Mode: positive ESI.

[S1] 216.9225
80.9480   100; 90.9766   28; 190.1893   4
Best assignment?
Reads as salt cluster ion (C2H2O4ClNa4+). This scan alone may not settle the call. RT 8.6 min.

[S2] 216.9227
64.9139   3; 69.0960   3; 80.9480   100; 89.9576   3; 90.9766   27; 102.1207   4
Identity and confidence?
Likely inorganic or metal-containing ion. RT 8.2 min.

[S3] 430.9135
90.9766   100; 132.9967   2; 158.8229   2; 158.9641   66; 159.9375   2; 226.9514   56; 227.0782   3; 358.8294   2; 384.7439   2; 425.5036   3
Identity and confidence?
Reads as salt cluster ion (C6H6O12Na7+). RT 8.5 min.

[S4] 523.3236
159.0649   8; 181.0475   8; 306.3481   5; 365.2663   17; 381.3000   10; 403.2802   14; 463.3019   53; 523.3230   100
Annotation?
C27H48NaO8+; most likely C27H48O8 as [M+Na]+. No structure assigned. RT 8.6 min.
Annotated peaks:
- 159.0649 C7H11O4+
- 181.0475 C7H10NaO4+
- 365.2663 C20H38NaO4+
- 381.3000 C23H41O4+
- 463.3019 C25H44NaO6+ (loss of C2H4O2)
- 523.3230 C27H48NaO8+ (precursor)
Possible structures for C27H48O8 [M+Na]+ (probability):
- 30% 2,3-diacetyloxypropyl 12-acetyloxyoctadecanoate, CCCCCCC(CCCCCCCCCCC(=O)OCC(COC(C)=O)OC(C)=O)OC(C)=O
- 13% 1,3-diacetyloxypropan-2-yl 12-acetyloxyoctadecanoate, CCCCCCC(CCCCCCCCCCC(=O)OC(COC(C)=O)COC(C)=O)OC(C)=O
- 10% CCCCCCCC(CCCCCCCCCC(=O)OCC(COC(C)=O)OC(C)=O)OC(C)=O
- 5% 2,3-diacetyloxypropyl 10-acetyloxyoctadecanoate, CCCCCCCCC(CCCCCCCCC(=O)OCC(COC(C)=O)OC(C)=O)OC(C)=O
- 4% 2,3-diacetyloxypropyl 3-acetyloxyoctadecanoate, CCCCCCCCCCCCCCCC(CC(=O)OCC(COC(C)=O)OC(C)=O)OC(C)=O
- 38% something else

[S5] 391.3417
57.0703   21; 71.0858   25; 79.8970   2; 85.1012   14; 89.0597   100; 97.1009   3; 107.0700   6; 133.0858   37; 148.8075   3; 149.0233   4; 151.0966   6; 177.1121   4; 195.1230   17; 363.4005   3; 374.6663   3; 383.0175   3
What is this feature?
Tentatively 2-[2-[2-(2-tetradecoxyethoxy)ethoxy]ethoxy]ethanol, CCCCCCCCCCCCCCOCCOCCOCCOCCO or a related isomer (C22H46O5, [M+H]+). RT 8.0 min.
Annotated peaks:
- 57.0703 C4H9+
- 71.0858 C5H11+
- 85.1012 C6H13+
- 107.0700 C4H11O3+
- 151.0966 C6H15O4+
- 195.1230 C8H19O5+
Possible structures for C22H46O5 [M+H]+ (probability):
- 65% 2-[2-[2-(2-tetradecoxyethoxy)ethoxy]ethoxy]ethanol, CCCCCCCCCCCCCCOCCOCCOCCOCCO
- 35% something else

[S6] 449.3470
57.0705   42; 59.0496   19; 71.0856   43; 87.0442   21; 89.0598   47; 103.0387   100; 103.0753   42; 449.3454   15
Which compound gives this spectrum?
C24H49O7+; most likely C24H48O7 as [M+H]+. No structure assigned. RT 7.9 min.
Annotated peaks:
- 57.0705 C4H9+
- 59.0496 C3H7O+
- 71.0856 C5H11+
- 87.0442 C4H7O2+
- 103.0387 C4H7O3+
- 103.0753 C5H11O2+
- 449.3454 C24H49O7+ (precursor)
Possible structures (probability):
- 30% CCCCCCCCCCCCCCOCCOCCOCCOCCOCC(=O)O as [M+H]+
- 3% CCCCCCCCCCOCCOCCOCCOCCOCCOCCOCCO as [M+H-H2O]+
- 67% something else

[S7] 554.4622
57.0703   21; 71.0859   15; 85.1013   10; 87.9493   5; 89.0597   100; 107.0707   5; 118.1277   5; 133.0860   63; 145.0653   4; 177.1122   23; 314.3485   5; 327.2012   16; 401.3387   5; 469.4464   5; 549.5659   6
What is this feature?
Tentatively CCCCCCCCCCCCCCCOCCOCCOCCOCCOCCOCCOCCO or a related isomer (C29H60O8, [M+NH4]+). RT 8.2 min.
Annotated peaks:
- 57.0703 C4H9+
- 71.0859 C5H11+
- 85.1013 C6H13+
- 107.0707 C4H11O3+
- 145.0653 C10H9O+
- 327.2012 C14H31O8+
Possible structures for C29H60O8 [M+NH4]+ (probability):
- 62% CCCCCCCCCCCCCCCOCCOCCOCCOCCOCCOCCOCCO
- 38% something else

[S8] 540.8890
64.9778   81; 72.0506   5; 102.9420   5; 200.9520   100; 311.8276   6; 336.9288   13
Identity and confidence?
Likely inorganic or metal-containing ion. RT 8.3 min.

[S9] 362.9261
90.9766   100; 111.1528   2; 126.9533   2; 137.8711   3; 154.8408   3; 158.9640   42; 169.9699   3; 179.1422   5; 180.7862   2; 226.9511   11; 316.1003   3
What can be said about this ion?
Reads as salt cluster ion (C5H5O10Na6+). RT 8.0 min.

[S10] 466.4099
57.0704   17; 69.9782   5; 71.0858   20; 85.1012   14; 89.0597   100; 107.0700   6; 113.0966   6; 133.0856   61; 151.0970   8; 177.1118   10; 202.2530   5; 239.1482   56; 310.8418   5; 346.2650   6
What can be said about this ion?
Tentatively CCCCCCCCCCCCCCCOCCOCCOCCOCCOCCO or a related isomer (C25H52O6, [M+NH4]+). RT 8.3 min.
Annotated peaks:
- 57.0704 C4H9+
- 71.0858 C5H11+
- 85.1012 C6H13+
- 107.0700 C4H11O3+
- 113.0966 C7H13O+
- 151.0970 C6H15O4+
- 239.1482 C10H23O6+
Possible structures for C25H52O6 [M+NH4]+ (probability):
- 57% CCCCCCCCCCCCCCCOCCOCCOCCOCCOCCO
- 43% something else

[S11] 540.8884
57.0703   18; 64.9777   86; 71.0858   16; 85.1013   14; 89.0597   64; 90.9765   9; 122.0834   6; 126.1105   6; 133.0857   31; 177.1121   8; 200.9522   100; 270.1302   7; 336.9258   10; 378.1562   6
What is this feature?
Likely inorganic or metal-containing ion. RT 7.9 min.

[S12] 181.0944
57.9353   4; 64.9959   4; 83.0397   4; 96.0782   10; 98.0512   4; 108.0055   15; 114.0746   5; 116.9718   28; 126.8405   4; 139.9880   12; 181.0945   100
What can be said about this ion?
Tentative composition C7H14N2NaO2+. RT 8.7 min.

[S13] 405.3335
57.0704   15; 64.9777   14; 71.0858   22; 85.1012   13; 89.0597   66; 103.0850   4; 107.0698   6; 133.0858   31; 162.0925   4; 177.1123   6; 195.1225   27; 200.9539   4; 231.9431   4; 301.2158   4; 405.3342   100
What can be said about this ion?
Tentatively the lipid FA 24:1;O (C24H46O3, [M+Na]+). This ion alone may not settle the call. RT 8.3 min.
Annotated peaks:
- 57.0704 C4H9+
- 71.0858 C5H11+
- 85.1012 C6H13+
- 107.0698 C4H11O3+
- 405.3342 C24H46NaO3+ (precursor)

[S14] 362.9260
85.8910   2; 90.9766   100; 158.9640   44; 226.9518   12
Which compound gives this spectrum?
Reads as salt cluster ion (C5H5O10Na6+). RT 8.4 min.

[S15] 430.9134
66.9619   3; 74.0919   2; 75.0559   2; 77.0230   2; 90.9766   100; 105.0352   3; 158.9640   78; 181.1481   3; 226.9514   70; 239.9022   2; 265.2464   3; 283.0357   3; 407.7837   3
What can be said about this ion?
Reads as salt cluster ion (C6H6O12Na7+). RT 8.1 min.

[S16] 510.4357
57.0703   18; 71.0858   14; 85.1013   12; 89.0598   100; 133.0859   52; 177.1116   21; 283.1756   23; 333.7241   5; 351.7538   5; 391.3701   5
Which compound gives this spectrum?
Tentatively CCCCCCCCCCCCCCCOCCOCCOCCOCCOCCOCCO or a related isomer (C27H56O7, [M+NH4]+). RT 8.2 min.
Annotated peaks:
- 57.0703 C4H9+
- 71.0858 C5H11+
- 85.1013 C6H13+
- 283.1756 C12H27O7+
Possible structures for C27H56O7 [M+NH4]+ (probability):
- 65% CCCCCCCCCCCCCCCOCCOCCOCCOCCOCCOCCO
- 35% something else

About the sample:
Source given for the study: environmental samples
MS platform: Q Exactive
Method: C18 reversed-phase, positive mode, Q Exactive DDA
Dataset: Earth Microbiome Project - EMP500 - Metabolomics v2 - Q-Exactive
